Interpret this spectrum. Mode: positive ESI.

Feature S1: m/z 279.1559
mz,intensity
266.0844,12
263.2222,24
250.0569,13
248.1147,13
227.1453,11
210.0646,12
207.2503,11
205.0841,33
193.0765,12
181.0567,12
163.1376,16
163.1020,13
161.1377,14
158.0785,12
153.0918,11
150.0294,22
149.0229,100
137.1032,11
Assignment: Best ion formula, uncertain: C14H24NaO4+. A better scan would help confirm this. Some main peaks are unassigned, so the spectrum may be mixed. Observed at 0.9 min.

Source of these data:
Listed for the study as a whole: Homo sapiens, environmental samples
Mass spectrometer: maXis
Study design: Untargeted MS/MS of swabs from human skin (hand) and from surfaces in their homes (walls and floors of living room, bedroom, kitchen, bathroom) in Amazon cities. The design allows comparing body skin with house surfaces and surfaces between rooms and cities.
Preparation in this study: Swab samples extracted and analysed by LC-MS/MS on a maXis QTOF instrument; samples run in 96-well plates.
Material: house wall surface
Title: Amazon skin and environmental samples
Tags: Amazon, skin, environment
MassIVE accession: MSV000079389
